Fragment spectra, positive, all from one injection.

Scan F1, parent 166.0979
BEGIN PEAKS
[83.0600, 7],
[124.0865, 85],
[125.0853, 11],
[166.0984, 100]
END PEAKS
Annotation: Precursor loses C2H2O to 124.0865. Formula candidates: C8H12N3O+ 0.76. The first would be C8H11N3O as [M+H]+. If C8H12N3O+: fragment formulas: 124.0865 C6H10N3+, 83.0600 C4H7N2+. tR 583 s.

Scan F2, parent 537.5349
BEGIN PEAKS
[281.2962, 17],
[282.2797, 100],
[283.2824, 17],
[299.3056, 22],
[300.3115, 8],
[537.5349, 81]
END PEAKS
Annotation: [M+H]+ of C34H68N2O2; a weak lead is N-[2-(hexadecanoylamino)ethyl]hexadecanamide, CCCCCCCCCCCCCCCC(=O)NCCNC(=O)CCCCCCCCCCCCCCC or something close to it. (p = 0.67). tR 622 s.
Structure candidates for C34H68N2O2 [M+H]+, most likely first: 67% N-[2-(hexadecanoylamino)ethyl]hexadecanamide, CCCCCCCCCCCCCCCC(=O)NCCNC(=O)CCCCCCCCCCCCCCC | 33% none of these
Peak formulas, by exact mass: 537.5349 = C34H69N2O2+ precursor | 299.3056 = C18H39N2O+ | 282.2797 = C18H36NO+ | 281.2962 = C18H37N2+

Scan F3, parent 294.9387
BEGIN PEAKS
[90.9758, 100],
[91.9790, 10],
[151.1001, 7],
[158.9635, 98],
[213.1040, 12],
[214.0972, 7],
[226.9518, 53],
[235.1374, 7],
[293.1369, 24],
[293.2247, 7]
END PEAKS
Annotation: Reads as inorganic or metal-containing ion. (p = 0.80). tR 612 s.

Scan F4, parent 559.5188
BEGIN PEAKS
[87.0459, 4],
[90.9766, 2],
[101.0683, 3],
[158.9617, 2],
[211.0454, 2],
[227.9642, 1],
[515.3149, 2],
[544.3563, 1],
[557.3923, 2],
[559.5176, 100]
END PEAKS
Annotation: Tentative composition C34H68N2NaO2+. This ion alone may not settle the call. tR 619 s.

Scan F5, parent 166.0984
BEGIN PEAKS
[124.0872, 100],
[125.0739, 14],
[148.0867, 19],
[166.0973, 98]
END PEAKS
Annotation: Likely formula C8H11N3O ([M+H]+, ion C8H12N3O+). A better scan would help confirm this. (p = 0.77). tR 577 s.
Peak formulas, by exact mass: 166.0973 = C8H12N3O+ precursor | 148.0867 = C8H10N3+ | 124.0872 = C6H10N3+

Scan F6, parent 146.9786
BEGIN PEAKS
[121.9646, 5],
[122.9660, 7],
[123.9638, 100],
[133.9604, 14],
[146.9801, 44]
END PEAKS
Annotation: Reads as inorganic or metal-containing ion. (p = 0.80). tR 603 s.

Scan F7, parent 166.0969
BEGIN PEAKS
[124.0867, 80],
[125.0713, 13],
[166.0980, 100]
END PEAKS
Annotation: Likely formula C8H11N3O ([M+H]+, ion C8H12N3O+). (p = 0.89). tR 618 s.
Structure candidates for C8H11N3O [M+H]+, most likely first: 8% CC(=O)Nc1ccc(C)c(N)n1 (in silico) | 4% CC(=O)Nc1cc(C)cc(N)n1 (in silico) | 3% CC(=O)Nc1nc(N)ccc1C (in silico) | 85% none of these
Peak formulas, by exact mass: 166.0980 = C8H12N3O+ precursor | 125.0713 = C6H9N2O+ | 124.0867 = C6H10N3+

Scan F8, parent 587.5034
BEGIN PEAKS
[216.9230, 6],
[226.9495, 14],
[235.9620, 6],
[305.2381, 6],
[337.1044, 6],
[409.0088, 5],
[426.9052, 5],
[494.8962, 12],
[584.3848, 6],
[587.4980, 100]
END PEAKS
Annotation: Tentative composition C36H68NaO4+. This ion alone may not settle the call. tR 628 s.

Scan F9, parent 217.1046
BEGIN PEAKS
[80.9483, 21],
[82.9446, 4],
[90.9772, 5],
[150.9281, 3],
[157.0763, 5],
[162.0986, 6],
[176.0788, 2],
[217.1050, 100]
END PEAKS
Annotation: Reads as inorganic or metal-containing ion. (p = 0.80). tR 576 s.

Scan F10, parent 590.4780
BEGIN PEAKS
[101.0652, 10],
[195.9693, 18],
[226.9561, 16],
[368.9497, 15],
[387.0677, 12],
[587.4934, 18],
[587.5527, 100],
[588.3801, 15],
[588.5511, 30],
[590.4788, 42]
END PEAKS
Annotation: Tentative composition C36H64NO5+. A better scan would help confirm this. Some main peaks are unassigned, so the spectrum may be mixed. tR 586 s.

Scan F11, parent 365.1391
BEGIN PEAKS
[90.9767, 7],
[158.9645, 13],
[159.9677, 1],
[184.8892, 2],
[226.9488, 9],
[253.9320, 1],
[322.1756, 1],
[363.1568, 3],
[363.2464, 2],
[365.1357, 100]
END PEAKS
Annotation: Tentative composition C20H22NaO5+. A better scan would help confirm this. tR 570 s.

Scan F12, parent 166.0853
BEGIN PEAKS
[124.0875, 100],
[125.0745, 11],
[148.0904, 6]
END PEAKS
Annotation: Formula candidates: C9H12NO2+ 0.14. tR 607 s.

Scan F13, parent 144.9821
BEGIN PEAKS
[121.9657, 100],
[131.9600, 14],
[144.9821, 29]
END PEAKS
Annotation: Reads as inorganic or metal-containing ion. (p = 0.80). tR 574 s.

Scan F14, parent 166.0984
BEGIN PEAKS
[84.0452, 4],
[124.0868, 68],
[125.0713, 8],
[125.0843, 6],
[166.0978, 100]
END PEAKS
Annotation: Likely formula C8H11N3O ([M+H]+, ion C8H12N3O+). (p = 0.83). tR 629 s.
Structure candidates for C8H11N3O [M+H]+, most likely first: 6% N-(2,4-diaminophenyl)acetamide, CC(=O)Nc1ccc(N)cc1N | 5% CC(=O)Nc1ccc(C)c(N)n1 (in silico) | 4% CC(=O)Nc1nc(N)ccc1C (in silico) | 4% CC(=O)Nc1cc(C)cc(N)n1 (in silico) | 81% none of these
Peak formulas, by exact mass: 166.0978 = C8H12N3O+ precursor | 125.0713 = C6H9N2O+ | 124.0868 = C6H10N3+ | 84.0452 = C4H6NO+

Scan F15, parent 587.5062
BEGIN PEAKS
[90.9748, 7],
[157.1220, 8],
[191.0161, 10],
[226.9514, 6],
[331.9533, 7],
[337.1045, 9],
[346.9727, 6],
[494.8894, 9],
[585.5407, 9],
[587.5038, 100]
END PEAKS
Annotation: Tentative composition C36H68NaO4+. This ion alone may not settle the call. tR 629 s.

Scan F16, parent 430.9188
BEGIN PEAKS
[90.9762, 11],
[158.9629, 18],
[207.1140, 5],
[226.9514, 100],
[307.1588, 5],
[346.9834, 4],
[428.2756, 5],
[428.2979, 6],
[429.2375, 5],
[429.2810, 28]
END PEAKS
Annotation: Reads as inorganic or metal-containing ion. (p = 0.80). tR 609 s.

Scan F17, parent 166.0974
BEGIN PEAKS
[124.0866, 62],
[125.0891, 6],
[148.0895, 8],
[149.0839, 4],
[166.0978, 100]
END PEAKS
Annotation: Tentative composition C8H12N3O+. A better scan would help confirm this. (p = 0.50). tR 575 s.
Structure candidates for C8H11N3O [M+H]+, most likely first: 4% CC(=O)Nc1cc(C)cc(N)n1 (in silico) | 3% CC(=O)Nc1nc(N)ccc1C (in silico) | 3% CC(=O)Nc1ccc(C)c(N)n1 (in silico) | 90% none of these
Peak formulas, by exact mass: 166.0978 = C8H12N3O+ precursor | 124.0866 = C6H10N3+

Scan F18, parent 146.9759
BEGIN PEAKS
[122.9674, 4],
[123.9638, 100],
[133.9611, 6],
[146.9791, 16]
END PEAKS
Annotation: Reads as inorganic or metal-containing ion. (p = 0.80). tR 600 s.

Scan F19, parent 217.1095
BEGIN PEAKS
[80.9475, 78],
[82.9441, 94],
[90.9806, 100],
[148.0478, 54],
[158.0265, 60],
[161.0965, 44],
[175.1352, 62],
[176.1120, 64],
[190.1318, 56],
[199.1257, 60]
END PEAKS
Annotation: Reads as inorganic or metal-containing ion. A better scan would help confirm this. (p = 0.73). tR 611 s.

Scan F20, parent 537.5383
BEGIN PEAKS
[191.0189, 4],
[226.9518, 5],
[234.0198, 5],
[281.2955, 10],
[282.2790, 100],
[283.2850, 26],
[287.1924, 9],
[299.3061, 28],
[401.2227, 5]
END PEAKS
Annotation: [M+H]+ of C34H68N2O2; a weak lead is N-[2-(hexadecanoylamino)ethyl]hexadecanamide, CCCCCCCCCCCCCCCC(=O)NCCNC(=O)CCCCCCCCCCCCCCC or something close to it. (p = 0.67). tR 621 s.
Structure candidates for C34H68N2O2 [M+H]+, most likely first: 67% N-[2-(hexadecanoylamino)ethyl]hexadecanamide, CCCCCCCCCCCCCCCC(=O)NCCNC(=O)CCCCCCCCCCCCCCC | 33% none of these
Peak formulas, by exact mass: 299.3061 = C18H39N2O+ | 282.2790 = C18H36NO+ | 281.2955 = C18H37N2+

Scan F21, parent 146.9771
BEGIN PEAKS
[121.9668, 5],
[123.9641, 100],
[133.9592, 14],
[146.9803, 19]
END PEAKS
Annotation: Reads as inorganic or metal-containing ion. (p = 0.80). tR 616 s.

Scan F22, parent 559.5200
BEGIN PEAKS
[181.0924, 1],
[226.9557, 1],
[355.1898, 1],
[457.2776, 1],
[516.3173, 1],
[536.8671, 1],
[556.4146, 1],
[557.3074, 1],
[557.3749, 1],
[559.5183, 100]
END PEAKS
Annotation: Tentative composition C34H68N2NaO2+. This ion alone may not settle the call. tR 620 s.

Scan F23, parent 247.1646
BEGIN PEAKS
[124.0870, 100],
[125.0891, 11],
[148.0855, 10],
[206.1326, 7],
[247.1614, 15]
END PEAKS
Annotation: Tentative composition C12H19N6+. A better scan would help confirm this. (p = 0.84). tR 590 s.
Peak formulas, by exact mass: 124.0870 = C6H10N3+

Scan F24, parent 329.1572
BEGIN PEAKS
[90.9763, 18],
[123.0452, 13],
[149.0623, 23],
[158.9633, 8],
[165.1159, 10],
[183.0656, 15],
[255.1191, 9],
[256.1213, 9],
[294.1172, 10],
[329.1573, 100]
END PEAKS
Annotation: By mass alone: 123.0452 C7H7O2+. tR 584 s.

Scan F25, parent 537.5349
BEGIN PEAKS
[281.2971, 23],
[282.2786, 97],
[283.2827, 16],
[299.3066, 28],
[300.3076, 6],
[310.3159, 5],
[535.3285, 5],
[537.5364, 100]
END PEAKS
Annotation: [M+H]+ of C34H68N2O2; a weak lead is N-[2-(hexadecanoylamino)ethyl]hexadecanamide, CCCCCCCCCCCCCCCC(=O)NCCNC(=O)CCCCCCCCCCCCCCC or something close to it. A better scan would help confirm this. (p = 0.59). tR 621 s.
Structure candidates for C34H68N2O2 [M+H]+, most likely first: 59% N-[2-(hexadecanoylamino)ethyl]hexadecanamide, CCCCCCCCCCCCCCCC(=O)NCCNC(=O)CCCCCCCCCCCCCCC | 41% none of these
Peak formulas, by exact mass: 537.5364 = C34H69N2O2+ precursor | 299.3066 = C18H39N2O+ | 282.2786 = C18H36NO+ | 281.2971 = C18H37N2+

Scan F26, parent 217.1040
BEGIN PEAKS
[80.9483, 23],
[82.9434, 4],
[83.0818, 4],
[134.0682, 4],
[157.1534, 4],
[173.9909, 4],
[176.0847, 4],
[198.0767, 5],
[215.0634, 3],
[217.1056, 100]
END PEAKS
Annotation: Reads as inorganic or metal-containing ion. A better scan would help confirm this. (p = 0.73). tR 584 s.

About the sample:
Sample origin: Homo sapiens
Instrument: impact
Study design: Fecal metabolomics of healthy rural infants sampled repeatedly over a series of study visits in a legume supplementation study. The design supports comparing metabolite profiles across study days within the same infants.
This injection: method: C18 reverse phase, ESI positive, Maxis Impact HD; clinical group: healthy; material: feces; extract: ethanol-water (9:1); time: day 6
Data set: Malawi Legume Study
Keywords: Stool, metabolomics
